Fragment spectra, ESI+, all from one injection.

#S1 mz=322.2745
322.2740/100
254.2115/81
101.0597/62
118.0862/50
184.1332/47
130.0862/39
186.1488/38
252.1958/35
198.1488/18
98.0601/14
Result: Ion C20H36NO2+, likely [M+H]+ of C20H35NO2; structure open. Confidence 0.89. RT 484 s.
Peak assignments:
- 322.2740 C20H36NO2+ precursor
- 254.2115 C15H28NO2+
- 252.1958 C15H26NO2+
- 198.1488 C11H20NO2+
- 186.1488 C10H20NO2+
- 184.1332 C10H18NO2+
- 130.0862 C6H12NO2+
- 118.0862 C5H12NO2+
- 101.0597 C5H9O2+
- 98.0601 C5H8NO+

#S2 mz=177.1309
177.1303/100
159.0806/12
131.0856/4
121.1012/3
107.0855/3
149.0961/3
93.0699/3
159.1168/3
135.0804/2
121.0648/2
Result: Unknown. RT 484 s.

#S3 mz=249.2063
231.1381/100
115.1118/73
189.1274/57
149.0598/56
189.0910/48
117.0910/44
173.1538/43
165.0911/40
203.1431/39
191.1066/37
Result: Tentative composition C13H29O4+. A better scan would help confirm this. Some main peaks are unassigned, so the spectrum may be mixed. RT 484 s.

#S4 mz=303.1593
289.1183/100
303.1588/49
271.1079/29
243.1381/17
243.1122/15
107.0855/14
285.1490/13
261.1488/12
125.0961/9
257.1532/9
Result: Tentative composition C18H23O4+. Some main peaks are unassigned, so the spectrum may be mixed. RT 487 s.

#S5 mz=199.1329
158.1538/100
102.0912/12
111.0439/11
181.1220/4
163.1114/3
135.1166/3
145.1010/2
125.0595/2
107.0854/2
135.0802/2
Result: Ion C11H19O3+, likely [M+H]+ of C11H18O3; structure open. Some main peaks are unassigned, so the spectrum may be mixed. RT 488 s.

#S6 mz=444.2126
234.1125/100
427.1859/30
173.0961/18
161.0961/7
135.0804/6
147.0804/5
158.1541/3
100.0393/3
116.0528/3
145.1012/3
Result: Likely CC(C)(c1ccc(OCC2CNC(=O)O2)cc1)c1ccc(OCC2CNC(=O)O2)cc1 (C23H26N2O6, [M+NH4]+). Likely class: Benzene and substituted derivatives. Confidence 0.71. RT 488 s.
Ranked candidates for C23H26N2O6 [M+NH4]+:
- CC(C)(c1ccc(OCC2CNC(=O)O2)cc1)c1ccc(OCC2CNC(=O)O2)cc1: 0.71
- none of these: 0.29
Peak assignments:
- 427.1859 C23H27N2O6+
- 234.1125 C13H16NO3+
- 173.0961 C12H13O+
- 161.0961 C11H13O+
- 147.0804 C10H11O+
- 135.0804 C9H11O+

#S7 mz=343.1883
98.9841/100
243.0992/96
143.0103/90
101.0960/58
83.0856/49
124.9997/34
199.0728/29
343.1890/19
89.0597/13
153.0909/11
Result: Tentatively bis(2-butoxyethyl) 2-hydroxyethyl phosphate, CCCCOCCOP(=O)(OCCO)OCCOCCCC (C14H31O7P, [M+H]+). Likely class: Organic phosphoric acids and derivatives. Confidence 0.63. RT 491 s.
Ranked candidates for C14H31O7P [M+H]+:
- bis(2-butoxyethyl) 2-hydroxyethyl phosphate, CCCCOCCOP(=O)(OCCO)OCCOCCCC: 0.63
- CCCCOCCOCCOP(=O)(O)OCCOCCCC (in silico): 0.05
- none of these: 0.32
Peak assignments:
- 343.1890 C14H32O7P+ precursor
- 243.0992 C8H20O6P+
- 199.0728 C6H16O5P+
- 153.0909 C9H13O2+
- 143.0103 C2H8O5P+
- 124.9997 C2H6O4P+
- 101.0960 C6H13O+
- 98.9841 H4O4P+
- 89.0597 C4H9O2+
- 83.0856 C6H11+

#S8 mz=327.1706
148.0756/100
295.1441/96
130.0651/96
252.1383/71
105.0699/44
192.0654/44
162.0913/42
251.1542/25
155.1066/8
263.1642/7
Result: Tentatively COC(=O)NCCc1ccccc1C(=O)NCCc1ccccc1 or a related isomer (C19H22N2O3, [M+H]+). Likely class: Benzene and substituted derivatives. Confidence 0.52. RT 493 s.
Ranked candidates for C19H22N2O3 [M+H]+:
- COC(=O)NCCc1ccccc1C(=O)NCCc1ccccc1: 0.37
- none of these: 0.63
Peak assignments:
- 295.1441 C18H19N2O2+
- 252.1383 C17H18NO+
- 251.1542 C17H19N2+
- 192.0654 C10H10NO3+
- 162.0913 C10H12NO+
- 155.1066 C9H15O2+
- 148.0756 C9H10NO+
- 130.0651 C9H8N+
- 105.0699 C8H9+

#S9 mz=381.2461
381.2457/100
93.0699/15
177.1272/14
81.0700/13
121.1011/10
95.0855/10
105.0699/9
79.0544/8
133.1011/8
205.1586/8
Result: Ranked ion formulas (unconfirmed): C22H37O3S+ 0.55. If C22H37O3S+: peaks explained: 205.1586 C14H21O+, 177.1272 C12H17O+, 133.1011 C10H13+, 121.1011 C9H13+, 105.0699 C8H9+, 95.0855 C7H11+, 93.0699 C7H9+, 81.0700 C6H9+, 79.0544 C6H7+. RT 494 s.

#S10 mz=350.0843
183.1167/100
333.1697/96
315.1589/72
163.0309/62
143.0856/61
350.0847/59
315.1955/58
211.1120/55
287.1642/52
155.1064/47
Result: Tentatively CC12C=C(C=CN=C(Cl)Cl)CCC1C(C)(C)C(Cl)C(O)C2 (C16H22Cl3NO, [M+H]+). Confidence 0.70. RT 494 s.
Ranked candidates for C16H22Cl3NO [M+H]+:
- CC12C=C(C=CN=C(Cl)Cl)CCC1C(C)(C)C(Cl)C(O)C2: 0.70
- none of these: 0.30
Peak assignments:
- 350.0847 C16H23Cl3NO+ precursor
- 211.1120 C12H18ClN+•
- 183.1167 C14H15+
- 163.0309 C10H8Cl+
- 143.0856 C11H11+

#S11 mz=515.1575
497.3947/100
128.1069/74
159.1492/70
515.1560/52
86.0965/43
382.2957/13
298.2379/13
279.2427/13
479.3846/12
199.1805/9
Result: Small ions: 159.1492 C8H19N2O+, 128.1069 C7H14NO+, 86.0965 C5H12N+. RT 496 s.

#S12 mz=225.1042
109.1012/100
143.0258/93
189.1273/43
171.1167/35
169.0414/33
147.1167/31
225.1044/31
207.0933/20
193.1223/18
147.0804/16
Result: Ion C13H18ClO+, likely [M+H]+ of C13H17ClO; structure open. Confidence 0.79. RT 498 s.
Peak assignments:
- 225.1044 C13H18ClO+ precursor
- 207.0933 C13H16Cl+
- 189.1273 C13H17O+
- 171.1167 C13H15+
- 169.0414 C9H10ClO+
- 147.1167 C11H15+
- 147.0804 C10H11O+
- 143.0258 C7H8ClO+
- 109.1012 C8H13+

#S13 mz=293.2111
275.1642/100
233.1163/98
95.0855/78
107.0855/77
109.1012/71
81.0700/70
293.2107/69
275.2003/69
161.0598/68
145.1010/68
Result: The ion is C18H29O3+. Confidence 0.96. RT 498 s.
Peak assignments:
- 293.2107 C18H29O3+ precursor
- 275.2003 C18H27O2+
- 161.0598 C10H9O2+
- 145.1010 C11H13+
- 109.1012 C8H13+
- 107.0855 C8H11+
- 95.0855 C7H11+
- 81.0700 C6H9+

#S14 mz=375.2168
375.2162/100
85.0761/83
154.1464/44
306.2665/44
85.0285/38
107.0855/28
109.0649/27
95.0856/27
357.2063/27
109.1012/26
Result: Ion C22H31O5+, likely [M+H]+ of C22H30O5; structure open. Confidence 0.85. RT 499 s.
Peak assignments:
- 375.2162 C22H31O5+ precursor
- 357.2063 C22H29O4+
- 109.1012 C8H13+
- 109.0649 C7H9O+
- 107.0855 C8H11+
- 95.0856 C7H11+
- 85.0285 C4H5O2+

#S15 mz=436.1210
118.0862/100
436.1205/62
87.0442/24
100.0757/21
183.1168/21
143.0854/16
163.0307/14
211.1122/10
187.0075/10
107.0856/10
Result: Small ions: 143.0854 C11H11+, 118.0862 C5H12NO2+, 107.0856 C8H11+, 100.0757 C5H10NO+, 87.0442 C4H7O2+. RT 500 s.

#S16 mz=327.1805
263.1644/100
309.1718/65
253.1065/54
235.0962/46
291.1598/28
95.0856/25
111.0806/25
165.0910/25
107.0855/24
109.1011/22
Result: Ion C17H27O6+, likely [M+H]+ of C17H26O6; structure open. Confidence 0.71. RT 502 s.
Peak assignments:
- 291.1598 C17H23O4+
- 263.1644 C16H23O3+
- 253.1065 C13H17O5+
- 165.0910 C10H13O2+
- 111.0806 C7H11O+
- 109.1011 C8H13+
- 107.0855 C8H11+
- 95.0856 C7H11+

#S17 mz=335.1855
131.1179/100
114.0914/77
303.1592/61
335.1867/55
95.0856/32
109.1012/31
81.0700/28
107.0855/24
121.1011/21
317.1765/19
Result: The ion is C19H27O5+. Confidence 0.99. RT 503 s.
Peak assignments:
- 335.1867 C19H27O5+ precursor
- 303.1592 C18H23O4+
- 121.1011 C9H13+
- 109.1012 C8H13+
- 107.0855 C8H11+
- 95.0856 C7H11+
- 81.0700 C6H9+

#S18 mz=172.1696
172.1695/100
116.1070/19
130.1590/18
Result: Ion C10H22NO+, likely [M+H]+ of C10H21NO; structure open. Likely class: Carboxylic acids and derivatives. Confidence 0.99. RT 503 s.
Ranked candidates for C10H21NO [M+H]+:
- N,N-Dibutylacetamide, CCCCN(CCCC)C(C)=O: 0.39
- none of these: 0.61
Peak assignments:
- 172.1695 C10H22NO+ precursor
- 130.1590 C8H20N+
- 116.1070 C6H14NO+

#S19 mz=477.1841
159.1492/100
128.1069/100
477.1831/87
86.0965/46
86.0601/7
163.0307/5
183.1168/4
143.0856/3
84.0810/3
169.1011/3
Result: Small ions: 159.1492 C8H19N2O+, 128.1069 C7H14NO+, 86.0965 C5H12N+, 86.0601 C4H8NO+. Ranked ion formulas (unconfirmed): C27H29N2O4S+ 0.27. RT 504 s.

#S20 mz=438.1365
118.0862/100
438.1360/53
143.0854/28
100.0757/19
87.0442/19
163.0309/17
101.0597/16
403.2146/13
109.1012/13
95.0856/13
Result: Small ions: 143.0854 C11H11+, 118.0862 C5H12NO2+, 109.1012 C8H13+, 101.0597 C5H9O2+, 100.0757 C5H10NO+, 95.0856 C7H11+, 87.0442 C4H7O2+. Ranked ion formulas (unconfirmed): C15H24N3O12+ 0.14; C24H24NO5S+ 0.09. RT 504 s.

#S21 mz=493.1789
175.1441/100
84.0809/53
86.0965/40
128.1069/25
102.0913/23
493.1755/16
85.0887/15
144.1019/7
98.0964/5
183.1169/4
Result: Small ions: 144.1019 C7H14NO2+, 128.1069 C7H14NO+, 102.0913 C5H12NO+, 86.0965 C5H12N+, 84.0809 C5H10N+. Ranked ion formulas (unconfirmed): C27H29N2O5S+ 0.10. RT 506 s.

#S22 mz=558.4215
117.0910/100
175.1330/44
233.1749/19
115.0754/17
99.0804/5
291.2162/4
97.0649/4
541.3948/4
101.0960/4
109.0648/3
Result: Tentatively PPG (9), CC(O)COC(C)COC(C)COC(C)COC(C)COC(C)COC(C)COC(C)COC(C)CO (C27H56O10, [M+NH4]+). Likely class: Organooxygen compounds. Confidence 0.65. RT 510 s.
Ranked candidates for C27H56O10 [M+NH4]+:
- PPG (9), CC(O)COC(C)COC(C)COC(C)COC(C)COC(C)COC(C)COC(C)COC(C)CO: 0.65
- none of these: 0.35
Peak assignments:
- 291.2162 C15H31O5+
- 233.1749 C12H25O4+
- 175.1330 C9H19O3+
- 117.0910 C6H13O2+
- 115.0754 C6H11O2+
- 99.0804 C6H11O+
- 97.0649 C6H9O+

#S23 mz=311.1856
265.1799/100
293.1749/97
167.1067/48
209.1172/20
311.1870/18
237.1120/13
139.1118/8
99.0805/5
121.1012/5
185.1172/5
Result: Ion C17H27O5+, likely [M+H]+ of C17H26O5; structure open. A better scan would help confirm this. Confidence 0.81. RT 511 s.
Peak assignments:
- 311.1870 C17H27O5+ precursor
- 293.1749 C17H25O4+
- 265.1799 C16H25O3+
- 237.1120 C13H17O4+
- 209.1172 C12H17O3+
- 185.1172 C10H17O3+
- 167.1067 C10H15O2+
- 139.1118 C9H15O+
- 121.1012 C9H13+
- 99.0805 C6H11O+

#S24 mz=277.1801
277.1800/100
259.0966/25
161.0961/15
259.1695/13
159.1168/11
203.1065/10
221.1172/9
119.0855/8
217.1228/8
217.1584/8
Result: The ion is C17H25O3+. Confidence 1.00. RT 511 s.
Peak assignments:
- 277.1800 C17H25O3+ precursor
- 259.1695 C17H23O2+
- 221.1172 C13H17O3+
- 217.1584 C15H21O+
- 217.1228 C14H17O2+
- 203.1065 C13H15O2+
- 161.0961 C11H13O+
- 159.1168 C12H15+
- 119.0855 C9H11+

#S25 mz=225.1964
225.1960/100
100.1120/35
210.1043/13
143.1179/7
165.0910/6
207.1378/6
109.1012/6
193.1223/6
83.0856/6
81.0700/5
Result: Tentatively Dicyclohexylurea, O=C(NC1CCCCC1)NC1CCCCC1 (C13H24N2O, [M+H]+). Confidence 0.69. RT 512 s.
Ranked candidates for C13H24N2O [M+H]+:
- Dicyclohexylurea, O=C(NC1CCCCC1)NC1CCCCC1: 0.69
- none of these: 0.31
Peak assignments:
- 225.1960 C13H25N2O+ precursor
- 143.1179 C7H15N2O+
- 109.1012 C8H13+
- 100.1120 C6H14N+
- 83.0856 C6H11+
- 81.0700 C6H9+

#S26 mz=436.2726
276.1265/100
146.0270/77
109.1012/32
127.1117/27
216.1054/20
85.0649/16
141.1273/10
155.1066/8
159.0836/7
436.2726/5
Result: Ion C21H42NO6S+, likely [M+H]+ of C21H41NO6S; structure open. Confidence 0.84. RT 516 s.
Peak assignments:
- 436.2726 C21H42NO6S+ precursor
- 276.1265 C12H22NO4S+
- 216.1054 C10H18NO2S+
- 159.0836 C8H15OS+
- 155.1066 C9H15O2+
- 146.0270 C5H8NO2S+
- 141.1273 C9H17O+
- 127.1117 C8H15O+
- 109.1012 C8H13+
- 85.0649 C5H9O+

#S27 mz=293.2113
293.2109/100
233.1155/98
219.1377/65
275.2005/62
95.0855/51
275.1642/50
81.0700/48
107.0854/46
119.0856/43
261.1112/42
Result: The ion is C18H29O3+. Confidence 1.00. RT 519 s.
Peak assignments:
- 293.2109 C18H29O3+ precursor
- 275.2005 C18H27O2+
- 219.1377 C14H19O2+
- 119.0856 C9H11+
- 107.0854 C8H11+
- 95.0855 C7H11+
- 81.0700 C6H9+

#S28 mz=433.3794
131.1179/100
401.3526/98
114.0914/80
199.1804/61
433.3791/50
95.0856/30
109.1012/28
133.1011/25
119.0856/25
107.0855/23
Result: Ion C27H49N2O2+, likely [M+H]+ of C27H48N2O2; structure open. Confidence 0.86. RT 520 s.
Peak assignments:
- 433.3791 C27H49N2O2+ precursor
- 401.3526 C26H45N2O+
- 199.1804 C11H23N2O+
- 133.1011 C10H13+
- 131.1179 C6H15N2O+
- 119.0856 C9H11+
- 114.0914 C6H12NO+
- 109.1012 C8H13+
- 107.0855 C8H11+
- 95.0856 C7H11+

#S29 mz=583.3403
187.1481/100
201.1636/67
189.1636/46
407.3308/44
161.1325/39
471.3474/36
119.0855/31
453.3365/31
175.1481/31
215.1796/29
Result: Small ions: 161.1325 C12H17+, 119.0855 C9H11+. Ranked ion formulas (unconfirmed): C31H52O8P+ 0.49. RT 524 s.

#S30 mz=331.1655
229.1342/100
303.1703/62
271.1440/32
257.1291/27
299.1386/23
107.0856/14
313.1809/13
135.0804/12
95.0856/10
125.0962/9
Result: Ion C18H23N2O4+, likely [M+H]+ of C18H22N2O4; structure open. Confidence 0.73. RT 524 s.
Ranked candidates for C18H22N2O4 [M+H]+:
- CCC1=C(C)C(=O)NC1=Cc1[nH]c(C=O)c(CCC(=O)OC)c1C: 0.22
- CCC1=C(C)C(=Cc2[nH]c(C=O)c(CCC(=O)OC)c2C)NC1=O: 0.11
- none of these: 0.67
Peak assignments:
- 303.1703 C17H23N2O3+
- 299.1386 C17H19N2O3+
- 271.1440 C16H19N2O2+
- 257.1291 C15H17N2O2+
- 229.1342 C14H17N2O+
- 135.0804 C9H11O+
- 125.0962 C8H13O+
- 107.0856 C8H11+
- 95.0856 C7H11+

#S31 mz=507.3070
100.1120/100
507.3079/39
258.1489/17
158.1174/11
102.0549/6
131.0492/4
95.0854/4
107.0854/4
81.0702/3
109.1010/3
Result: Ranked ion formulas (unconfirmed): C27H43N2O7+ 0.72. If C27H43N2O7+: main product ions: 258.1489 C16H20NO2+, 158.1174 C8H16NO2+, 131.0492 C9H7O+, 102.0549 C4H8NO2+, 100.1120 C6H14N+. RT 527 s.

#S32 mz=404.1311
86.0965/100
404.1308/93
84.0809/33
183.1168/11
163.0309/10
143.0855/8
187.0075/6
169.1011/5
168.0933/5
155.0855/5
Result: Small ions: 143.0855 C11H11+, 86.0965 C5H12N+, 84.0809 C5H10N+. RT 534 s.

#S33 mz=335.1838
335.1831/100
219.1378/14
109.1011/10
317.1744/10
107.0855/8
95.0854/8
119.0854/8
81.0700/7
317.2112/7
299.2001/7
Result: Ion C17H28NaO5+, likely [M+Na]+ of C17H28O5; structure open. Another ion of the same compound would help confirm this. Confidence 0.80. RT 536 s.
Peak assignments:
- 335.1831 C17H28NaO5+ precursor
- 219.1378 C14H19O2+
- 119.0854 C9H11+
- 109.1011 C8H13+
- 107.0855 C8H11+
- 95.0854 C7H11+
- 81.0700 C6H9+

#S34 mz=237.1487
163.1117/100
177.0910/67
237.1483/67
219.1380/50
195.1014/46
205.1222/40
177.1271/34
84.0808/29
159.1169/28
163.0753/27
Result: Mass differences fit H2O to 219.1380, CH4O to 205.1222, C3H6 to 195.1014, C2H4O2 to 177.1271. Small ions: 163.1117 C11H15O+, 159.1169 C12H15+, 84.0808 C5H10N+. RT 537 s.

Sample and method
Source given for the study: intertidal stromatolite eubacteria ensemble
Instrument: Q Exactive
This injection: setting: marine water; material: pool water (dissolved organic matter); site: S9; method: C18 reverse phase, positive ESI, Q Exactive
Title: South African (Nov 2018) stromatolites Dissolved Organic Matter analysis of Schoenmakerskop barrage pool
